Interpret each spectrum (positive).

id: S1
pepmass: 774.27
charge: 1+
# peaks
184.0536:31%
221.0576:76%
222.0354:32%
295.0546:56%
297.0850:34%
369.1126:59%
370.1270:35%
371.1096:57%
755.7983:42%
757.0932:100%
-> Reads as siloxane background ion. This scan alone may not settle the call. (p = 0.93). tR 66.3 min.

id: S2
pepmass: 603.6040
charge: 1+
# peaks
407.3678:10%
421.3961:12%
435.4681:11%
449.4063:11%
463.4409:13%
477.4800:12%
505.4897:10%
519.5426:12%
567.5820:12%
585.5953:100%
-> Unknown. tR 66.4 min.

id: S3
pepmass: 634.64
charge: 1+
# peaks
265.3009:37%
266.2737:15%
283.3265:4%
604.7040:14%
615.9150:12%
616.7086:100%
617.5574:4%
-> Reads as inorganic or metal-containing ion. This scan alone may not settle the call. (p = 0.78). tR 66.7 min.

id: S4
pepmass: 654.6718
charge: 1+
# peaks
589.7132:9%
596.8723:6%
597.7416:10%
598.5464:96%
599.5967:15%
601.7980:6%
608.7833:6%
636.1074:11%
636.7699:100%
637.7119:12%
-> Reads as inorganic or metal-containing ion. (p = 0.65). tR 67.3 min.

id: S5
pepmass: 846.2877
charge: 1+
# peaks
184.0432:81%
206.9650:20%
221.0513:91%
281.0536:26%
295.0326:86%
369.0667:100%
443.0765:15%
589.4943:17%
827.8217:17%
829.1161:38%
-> Reads as siloxane background ion. This scan alone may not settle the call. (p = 0.93). tR 67.5 min.

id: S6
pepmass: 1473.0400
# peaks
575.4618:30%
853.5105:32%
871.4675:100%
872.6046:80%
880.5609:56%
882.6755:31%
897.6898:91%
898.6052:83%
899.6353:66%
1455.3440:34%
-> Tentative composition C81H150NO17P2+. What was isolated is the M+2 isotope of that ion. tR 67.5 min.

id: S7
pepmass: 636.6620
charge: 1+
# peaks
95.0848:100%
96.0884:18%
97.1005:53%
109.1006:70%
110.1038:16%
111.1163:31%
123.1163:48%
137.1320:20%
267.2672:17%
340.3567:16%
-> Fragments with one fitting formula: 137.1320 C10H17+, 123.1163 C9H15+, 111.1163 C8H15+, 109.1006 C8H13+, 97.1005 C7H13+, 95.0848 C7H11+. tR 67.7 min.

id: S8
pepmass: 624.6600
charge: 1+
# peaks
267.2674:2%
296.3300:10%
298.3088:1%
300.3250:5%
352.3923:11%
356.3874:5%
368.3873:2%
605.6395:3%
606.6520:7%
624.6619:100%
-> Reads as inorganic or metal-containing ion. This scan alone may not settle the call. (p = 0.78). tR 67.7 min.

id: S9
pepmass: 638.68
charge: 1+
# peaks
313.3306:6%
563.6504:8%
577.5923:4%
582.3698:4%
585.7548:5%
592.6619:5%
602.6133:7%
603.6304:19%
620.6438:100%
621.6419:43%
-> Reads as inorganic or metal-containing ion. (p = 0.65). tR 67.8 min.

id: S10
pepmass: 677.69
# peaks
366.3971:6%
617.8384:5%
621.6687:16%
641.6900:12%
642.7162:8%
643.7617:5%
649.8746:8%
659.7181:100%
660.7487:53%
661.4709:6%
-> Reads as inorganic or metal-containing ion. (p = 0.65). tR 67.8 min.

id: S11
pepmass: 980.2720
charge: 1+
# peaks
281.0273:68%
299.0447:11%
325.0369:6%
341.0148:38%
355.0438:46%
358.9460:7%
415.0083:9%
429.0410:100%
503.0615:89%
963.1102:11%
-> Reads as siloxane background ion. This scan alone may not settle the call. (p = 0.93). tR 68.3 min.

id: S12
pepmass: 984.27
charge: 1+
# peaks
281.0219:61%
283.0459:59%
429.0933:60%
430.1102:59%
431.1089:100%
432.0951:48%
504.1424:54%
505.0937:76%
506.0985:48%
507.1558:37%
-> Reads as siloxane background ion. This scan alone may not settle the call. (p = 0.93). tR 68.5 min.

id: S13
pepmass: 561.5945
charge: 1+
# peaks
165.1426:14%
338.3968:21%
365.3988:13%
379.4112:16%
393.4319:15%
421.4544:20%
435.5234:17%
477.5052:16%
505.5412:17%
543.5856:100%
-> Unknown. tR 68.8 min.

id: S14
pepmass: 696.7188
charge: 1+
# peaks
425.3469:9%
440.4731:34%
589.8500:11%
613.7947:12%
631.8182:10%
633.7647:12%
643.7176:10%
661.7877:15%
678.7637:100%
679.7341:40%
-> Reads as inorganic or metal-containing ion. (p = 0.65). tR 68.8 min.

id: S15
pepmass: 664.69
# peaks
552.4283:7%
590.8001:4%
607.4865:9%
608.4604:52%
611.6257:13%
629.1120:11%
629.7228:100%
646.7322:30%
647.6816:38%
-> Reads as inorganic or metal-containing ion. (p = 0.80). tR 68.9 min.

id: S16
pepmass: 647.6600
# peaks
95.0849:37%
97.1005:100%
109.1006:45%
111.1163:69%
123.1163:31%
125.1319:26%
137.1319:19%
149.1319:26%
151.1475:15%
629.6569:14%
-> Fragments with one fitting formula: 151.1475 C11H19+, 149.1319 C11H17+, 137.1319 C10H17+, 125.1319 C9H17+, 123.1163 C9H15+, 111.1163 C8H15+, 109.1006 C8H13+, 97.1005 C7H13+, 95.0849 C7H11+. tR 69.0 min.

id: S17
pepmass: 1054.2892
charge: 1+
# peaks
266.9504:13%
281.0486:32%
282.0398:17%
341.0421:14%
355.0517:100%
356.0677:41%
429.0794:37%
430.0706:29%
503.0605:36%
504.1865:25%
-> Reads as siloxane background ion. This scan alone may not settle the call. (p = 0.93). tR 69.2 min.

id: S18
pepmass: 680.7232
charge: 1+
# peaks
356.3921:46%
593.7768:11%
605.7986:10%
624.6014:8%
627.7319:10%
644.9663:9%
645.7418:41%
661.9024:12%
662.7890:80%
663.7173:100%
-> Reads as inorganic or metal-containing ion. (p = 0.65). tR 69.2 min.

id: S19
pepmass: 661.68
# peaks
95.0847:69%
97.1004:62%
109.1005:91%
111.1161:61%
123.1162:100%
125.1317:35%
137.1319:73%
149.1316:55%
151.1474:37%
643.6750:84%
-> Fragments with one fitting formula: 151.1474 C11H19+, 149.1316 C11H17+, 137.1319 C10H17+, 125.1317 C9H17+, 123.1162 C9H15+, 111.1161 C8H15+, 109.1005 C8H13+, 97.1004 C7H13+, 95.0847 C7H11+. tR 69.3 min.

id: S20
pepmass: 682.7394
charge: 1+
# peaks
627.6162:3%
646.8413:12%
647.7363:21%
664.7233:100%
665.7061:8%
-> Reads as inorganic or metal-containing ion. (p = 0.65). tR 69.5 min.

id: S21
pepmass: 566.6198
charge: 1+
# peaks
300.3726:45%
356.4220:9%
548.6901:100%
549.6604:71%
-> Reads as inorganic or metal-containing ion. (p = 0.80). tR 69.7 min.

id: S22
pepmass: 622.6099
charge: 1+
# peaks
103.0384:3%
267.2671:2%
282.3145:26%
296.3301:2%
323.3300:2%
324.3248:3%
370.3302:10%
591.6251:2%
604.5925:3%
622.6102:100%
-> Fragments with one fitting formula: 103.0384 C4H7O3+. tR 69.8 min.

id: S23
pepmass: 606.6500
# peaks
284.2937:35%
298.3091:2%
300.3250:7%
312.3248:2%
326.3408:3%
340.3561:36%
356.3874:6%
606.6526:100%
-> Unknown. tR 69.9 min.

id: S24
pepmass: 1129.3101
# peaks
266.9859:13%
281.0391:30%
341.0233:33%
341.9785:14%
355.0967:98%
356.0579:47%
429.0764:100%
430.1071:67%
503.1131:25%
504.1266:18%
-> Reads as siloxane background ion. This scan alone may not settle the call. (p = 0.93). tR 69.9 min.

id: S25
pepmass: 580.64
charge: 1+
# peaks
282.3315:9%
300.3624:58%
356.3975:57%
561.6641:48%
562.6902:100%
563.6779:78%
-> Reads as inorganic or metal-containing ion. This scan alone may not settle the call. (p = 0.71). tR 70.0 min.

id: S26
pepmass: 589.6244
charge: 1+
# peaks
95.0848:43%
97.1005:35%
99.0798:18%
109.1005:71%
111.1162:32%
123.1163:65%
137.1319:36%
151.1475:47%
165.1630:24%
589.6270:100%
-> Fragments with one fitting formula: 165.1630 C12H21+, 151.1475 C11H19+, 137.1319 C10H17+, 123.1163 C9H15+, 111.1162 C8H15+, 109.1005 C8H13+, 97.1005 C7H13+, 95.0848 C7H11+. tR 70.0 min.

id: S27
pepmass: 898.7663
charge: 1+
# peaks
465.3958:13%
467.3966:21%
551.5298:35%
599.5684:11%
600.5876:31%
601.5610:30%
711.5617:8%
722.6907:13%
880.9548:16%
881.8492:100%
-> Tentative composition C57H102NO6+. What was isolated is the M+2 isotope of that ion. tR 70.1 min.

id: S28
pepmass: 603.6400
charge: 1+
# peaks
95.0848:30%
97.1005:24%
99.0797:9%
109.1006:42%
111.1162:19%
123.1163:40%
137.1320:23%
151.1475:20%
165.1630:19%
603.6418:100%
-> Fragments with one fitting formula: 165.1630 C12H21+, 151.1475 C11H19+, 137.1320 C10H17+, 123.1163 C9H15+, 111.1162 C8H15+, 109.1006 C8H13+, 97.1005 C7H13+, 95.0848 C7H11+. tR 70.3 min.

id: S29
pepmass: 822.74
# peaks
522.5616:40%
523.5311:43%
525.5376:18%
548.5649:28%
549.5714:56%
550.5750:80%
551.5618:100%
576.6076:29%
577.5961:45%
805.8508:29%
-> Tentative composition C51H98NO6+. What was isolated is the M+2 isotope of that ion. tR 70.7 min.

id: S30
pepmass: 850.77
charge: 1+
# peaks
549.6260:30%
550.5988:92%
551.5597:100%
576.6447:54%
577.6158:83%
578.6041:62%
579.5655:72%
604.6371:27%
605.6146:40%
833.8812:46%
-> Tentative composition C53H102NO6+. What was isolated is the M+2 isotope of that ion. tR 71.4 min.

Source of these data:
Species: Homo sapiens
MS platform: LTQ Orbitrap Velos
Preparation in this study: MPLEx chloroform/methanol extraction, lipid (organic) phase analysed by LC-MS/MS on LTQ Orbitrap Velos, HSS T3 column, positive mode.
Extract: MPLEx chloroform phase (lipids)
Method: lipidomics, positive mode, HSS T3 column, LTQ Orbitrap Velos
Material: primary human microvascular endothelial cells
Treatment: icMERS-CoV infection
Time: 12 h
Study: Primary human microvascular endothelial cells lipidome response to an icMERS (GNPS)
